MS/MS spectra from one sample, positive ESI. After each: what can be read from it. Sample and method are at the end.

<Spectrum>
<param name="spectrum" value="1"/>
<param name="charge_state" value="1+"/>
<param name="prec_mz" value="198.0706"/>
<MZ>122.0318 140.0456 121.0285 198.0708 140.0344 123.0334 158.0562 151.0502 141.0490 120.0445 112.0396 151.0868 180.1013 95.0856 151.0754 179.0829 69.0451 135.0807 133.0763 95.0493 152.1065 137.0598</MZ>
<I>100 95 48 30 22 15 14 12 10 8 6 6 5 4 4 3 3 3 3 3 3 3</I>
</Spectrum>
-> Composition C7H9N4O3+; not identified further. The selected precursor is its M+1 isotope peak. RT = 49 s

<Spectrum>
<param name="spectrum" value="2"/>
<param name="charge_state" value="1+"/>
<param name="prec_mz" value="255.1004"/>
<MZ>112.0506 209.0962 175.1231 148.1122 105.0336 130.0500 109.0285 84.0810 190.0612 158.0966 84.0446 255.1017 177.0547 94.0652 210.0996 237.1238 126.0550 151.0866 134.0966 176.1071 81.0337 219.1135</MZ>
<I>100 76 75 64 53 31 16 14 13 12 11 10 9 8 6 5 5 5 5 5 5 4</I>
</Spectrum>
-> By mass alone: 148.1122 C10H14N+, 112.0506 C4H6N3O+, 94.0652 C6H8N+, 84.0810 C5H10N+, 84.0446 C4H6NO+. No confident formula. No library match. RT = 47 s

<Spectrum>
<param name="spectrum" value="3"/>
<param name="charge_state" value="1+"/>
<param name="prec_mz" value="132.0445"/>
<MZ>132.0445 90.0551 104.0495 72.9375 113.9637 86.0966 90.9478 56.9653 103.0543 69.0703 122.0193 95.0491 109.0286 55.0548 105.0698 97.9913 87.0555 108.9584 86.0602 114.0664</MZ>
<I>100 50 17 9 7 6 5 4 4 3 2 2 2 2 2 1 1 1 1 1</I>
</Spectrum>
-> Composition C8H6NO+; not identified further. Another ion of the same compound would help confirm this. RT = 51 s

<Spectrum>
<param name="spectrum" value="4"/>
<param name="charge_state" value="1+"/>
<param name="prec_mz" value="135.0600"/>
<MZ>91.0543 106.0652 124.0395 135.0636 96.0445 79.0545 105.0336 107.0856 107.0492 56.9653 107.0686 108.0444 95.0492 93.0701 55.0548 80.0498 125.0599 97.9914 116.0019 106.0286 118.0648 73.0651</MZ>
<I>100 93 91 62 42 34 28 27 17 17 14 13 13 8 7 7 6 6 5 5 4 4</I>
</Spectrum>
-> By mass alone: 55.0548 C4H7+. No confident formula. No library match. RT = 53 s

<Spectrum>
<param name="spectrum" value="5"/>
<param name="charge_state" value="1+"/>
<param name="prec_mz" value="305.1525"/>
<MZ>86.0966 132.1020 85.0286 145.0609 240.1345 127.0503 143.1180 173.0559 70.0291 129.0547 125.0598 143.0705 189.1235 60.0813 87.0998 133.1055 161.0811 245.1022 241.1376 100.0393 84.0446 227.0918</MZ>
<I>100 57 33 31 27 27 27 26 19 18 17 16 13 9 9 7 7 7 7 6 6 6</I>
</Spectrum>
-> By mass alone: 173.0559 C6H9N2O4+, 145.0609 C5H9N2O3+, 127.0503 C5H7N2O2+, 100.0393 C4H6NO2+, 86.0966 C5H12N+, 85.0286 C4H5O2+, 84.0446 C4H6NO+, 70.0291 C3H4NO+, 60.0813 C3H10N+. Possible markers: 86.0966 (leucine or isoleucine immonium), 85.0286 (the acylcarnitine marker). Tentative formulas, best first: C13H25N2O4S+ 0.23. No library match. RT = 50 s

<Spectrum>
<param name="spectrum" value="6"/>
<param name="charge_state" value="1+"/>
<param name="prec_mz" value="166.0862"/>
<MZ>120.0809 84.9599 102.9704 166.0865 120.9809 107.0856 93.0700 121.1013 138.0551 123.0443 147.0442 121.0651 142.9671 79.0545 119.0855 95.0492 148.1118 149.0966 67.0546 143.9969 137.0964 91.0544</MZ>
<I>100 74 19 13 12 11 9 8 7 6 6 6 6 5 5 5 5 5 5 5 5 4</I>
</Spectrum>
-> [M+H]+ of C9H11NO2, probably Phenylalanine, NC(Cc1ccccc1)C(=O)O. Confidence 0.80. RT = 49 s.
Ranked candidates for C9H11NO2 [M+H]+: Phenylalanine, NC(Cc1ccccc1)C(=O)O 0.80 | not listed 0.20
Annotated peaks: m/z 67.0546 C5H7+ | m/z 79.0545 C6H7+ | m/z 91.0544 C7H7+ benzyl/tropylium | m/z 93.0700 C7H9+ | m/z 95.0492 C6H7O+ | m/z 107.0856 C8H11+ | m/z 120.0809 C8H10N+ phenylalanine immonium | m/z 121.0651 C8H9O+ | m/z 123.0443 C7H7O2+ | m/z 138.0551 C7H8NO2+ | m/z 166.0865 C9H12NO2+ (precursor)

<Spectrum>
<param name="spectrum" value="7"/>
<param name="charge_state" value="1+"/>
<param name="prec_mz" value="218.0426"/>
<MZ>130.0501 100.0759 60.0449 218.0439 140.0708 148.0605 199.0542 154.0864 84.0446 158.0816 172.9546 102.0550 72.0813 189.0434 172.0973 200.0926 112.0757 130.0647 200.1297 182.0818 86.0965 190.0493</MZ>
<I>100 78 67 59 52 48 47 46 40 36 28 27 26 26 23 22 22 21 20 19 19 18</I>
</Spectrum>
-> Best ion formula, uncertain: C9H9NNaO4+. Another ion of the same compound would help confirm this. Some main peaks are unassigned, so the spectrum may be mixed. RT = 45 s

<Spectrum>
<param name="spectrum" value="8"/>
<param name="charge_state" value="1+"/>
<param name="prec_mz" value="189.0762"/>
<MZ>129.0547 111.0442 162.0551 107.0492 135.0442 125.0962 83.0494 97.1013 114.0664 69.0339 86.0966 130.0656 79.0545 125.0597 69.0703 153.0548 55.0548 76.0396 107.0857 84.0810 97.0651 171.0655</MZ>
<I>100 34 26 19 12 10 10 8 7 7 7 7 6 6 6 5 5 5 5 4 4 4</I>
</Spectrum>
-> C8H13O5+; most likely C8H12O5 as [M+H]+. No structure assigned. Confidence 0.78. RT = 48 s.
Annotated peaks: m/z 55.0548 C4H7+ | m/z 69.0339 C4H5O+ | m/z 69.0703 C5H9+ | m/z 79.0545 C6H7+ | m/z 83.0494 C5H7O+ | m/z 107.0492 C7H7O+ | m/z 111.0442 C6H7O2+ | m/z 125.0597 C7H9O2+ | m/z 129.0547 C6H9O3+ | m/z 135.0442 C8H7O2+ | m/z 153.0548 C8H9O3+

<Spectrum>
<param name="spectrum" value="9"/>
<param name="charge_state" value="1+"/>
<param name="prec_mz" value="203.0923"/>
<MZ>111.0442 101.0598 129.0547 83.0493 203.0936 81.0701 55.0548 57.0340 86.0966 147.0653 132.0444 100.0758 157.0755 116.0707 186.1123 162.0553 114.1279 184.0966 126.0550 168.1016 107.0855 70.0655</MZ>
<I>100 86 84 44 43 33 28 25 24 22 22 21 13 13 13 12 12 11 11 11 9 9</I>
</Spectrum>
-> Losses from the precursor: C6H10O4 to 57.0340. By mass alone: 157.0755 C10H9N2+, 83.0493 C5H7O+, 81.0701 C6H9+, 70.0655 C4H8N+, 57.0340 C3H5O+, 55.0548 C4H7+. No confident formula. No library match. RT = 46 s

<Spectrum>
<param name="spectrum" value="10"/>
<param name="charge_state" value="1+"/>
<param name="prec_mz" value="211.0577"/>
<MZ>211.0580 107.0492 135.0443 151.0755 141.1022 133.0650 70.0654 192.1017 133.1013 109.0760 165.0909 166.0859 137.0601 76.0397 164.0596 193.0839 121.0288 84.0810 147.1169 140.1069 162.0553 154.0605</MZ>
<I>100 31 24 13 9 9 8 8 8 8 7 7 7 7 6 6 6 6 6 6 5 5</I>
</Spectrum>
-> By mass alone: 154.0605 C6H8N3O2+, 76.0397 C2H6NO2+. No confident formula. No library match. RT = 47 s

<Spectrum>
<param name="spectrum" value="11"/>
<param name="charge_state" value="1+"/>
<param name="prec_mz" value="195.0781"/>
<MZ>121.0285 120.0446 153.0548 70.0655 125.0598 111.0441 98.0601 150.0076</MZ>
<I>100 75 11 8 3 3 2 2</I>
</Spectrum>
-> Tentatively 4-Aminohippuric acid, Nc1ccc(C(=O)NCC(=O)O)cc1 (C9H10N2O3, [M+H]+). Confidence 0.58. RT = 52 s.
Ranked candidates for C9H10N2O3 [M+H]+: 4-Aminohippuric acid, Nc1ccc(C(=O)NCC(=O)O)cc1 0.58 | not listed 0.42
Annotated peaks: m/z 70.0655 C4H8N+ | m/z 120.0446 C7H6NO+ | m/z 121.0285 C7H5O2+ | m/z 153.0548 C8H9O3+

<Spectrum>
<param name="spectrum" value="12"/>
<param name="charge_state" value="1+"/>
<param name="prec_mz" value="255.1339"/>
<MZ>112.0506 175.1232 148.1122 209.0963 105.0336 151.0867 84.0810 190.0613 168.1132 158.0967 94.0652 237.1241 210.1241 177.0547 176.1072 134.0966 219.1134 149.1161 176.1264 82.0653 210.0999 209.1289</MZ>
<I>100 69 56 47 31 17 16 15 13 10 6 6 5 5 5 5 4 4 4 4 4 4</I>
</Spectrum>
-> Composition C12H19N2O4+; not identified further. Class: Carboxylic acids and derivatives. Confidence 0.98. RT = 53 s.
Annotated peaks: m/z 84.0810 C5H10N+ | m/z 94.0652 C6H8N+ | m/z 105.0336 C7H5O+ | m/z 134.0966 C9H12N+ | m/z 148.1122 C10H14N+ | m/z 151.0867 C8H11N2O+ | m/z 158.0967 C11H12N+ | m/z 175.1232 C11H15N2+ | m/z 176.1072 C11H14NO+ | m/z 177.0547 C10H9O3+ | m/z 219.1134 C12H15N2O2+ | m/z 237.1241 C12H17N2O3+

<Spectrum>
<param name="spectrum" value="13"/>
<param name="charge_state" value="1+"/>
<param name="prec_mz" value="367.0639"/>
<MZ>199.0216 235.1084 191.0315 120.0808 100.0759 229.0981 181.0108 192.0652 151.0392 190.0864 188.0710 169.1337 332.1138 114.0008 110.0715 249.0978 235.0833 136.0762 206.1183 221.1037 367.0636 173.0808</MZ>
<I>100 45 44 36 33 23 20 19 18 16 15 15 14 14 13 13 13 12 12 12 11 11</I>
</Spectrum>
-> Losses from the precursor: C6H8O6 to 191.0315. By mass alone: 136.0762 C8H10NO+, 120.0808 C8H10N+. Possible markers: 120.0808 (phenylalanine immonium). No confident formula. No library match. RT = 53 s

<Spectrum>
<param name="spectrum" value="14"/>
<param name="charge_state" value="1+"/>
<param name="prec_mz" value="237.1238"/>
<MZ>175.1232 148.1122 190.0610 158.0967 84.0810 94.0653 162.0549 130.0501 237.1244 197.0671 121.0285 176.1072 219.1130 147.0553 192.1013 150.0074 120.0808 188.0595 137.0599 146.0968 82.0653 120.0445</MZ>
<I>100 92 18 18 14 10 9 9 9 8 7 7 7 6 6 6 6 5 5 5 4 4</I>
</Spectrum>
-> Composition C12H17N2O3+; not identified further. Confidence 1.00. RT = 49 s.
Ranked candidates for C12H18N2O4 [M+H-H2O]+: pyrraline, NC(CCCCn1c(C=O)ccc1CO)C(=O)O 0.25 | not listed 0.75
Annotated peaks: m/z 82.0653 C5H8N+ | m/z 84.0810 C5H10N+ | m/z 94.0653 C6H8N+ | m/z 120.0445 C7H6NO+ | m/z 120.0808 C8H10N+ | m/z 121.0285 C7H5O2+ | m/z 130.0501 C5H8NO3+ | m/z 137.0599 C8H9O2+ | m/z 146.0968 C10H12N+ | m/z 147.0553 C8H7N2O+ | m/z 148.1122 C10H14N+ | m/z 158.0967 C11H12N+ | m/z 162.0549 C9H8NO2+ | m/z 175.1232 C11H15N2+ | m/z 176.1072 C11H14NO+ | m/z 192.1013 C11H14NO2+ | m/z 219.1130 C12H15N2O2+ | m/z 237.1244 C12H17N2O3+ (precursor)

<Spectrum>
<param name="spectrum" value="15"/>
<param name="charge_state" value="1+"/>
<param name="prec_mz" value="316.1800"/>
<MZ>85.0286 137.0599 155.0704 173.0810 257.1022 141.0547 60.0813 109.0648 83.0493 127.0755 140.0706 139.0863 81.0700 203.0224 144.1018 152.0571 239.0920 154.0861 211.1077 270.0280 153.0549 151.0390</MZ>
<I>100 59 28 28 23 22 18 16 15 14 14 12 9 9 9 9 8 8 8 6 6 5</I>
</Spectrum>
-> By mass alone: 85.0286 C4H5O2+, 83.0493 C5H7O+, 81.0700 C6H9+, 60.0813 C3H10N+. Possible markers: 85.0286 (the acylcarnitine marker). No confident formula. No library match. RT = 52 s

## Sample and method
Sample origin: Homo sapiens
Mass spectrometer: Q Exactive
Preparation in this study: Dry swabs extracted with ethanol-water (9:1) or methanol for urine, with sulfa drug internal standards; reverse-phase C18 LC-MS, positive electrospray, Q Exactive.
Method: C18 positive ESI, Q Exactive
Clinical group: healthy
Extract: methanol
Material: urine
Title: Amerindians UrbanizationGradient
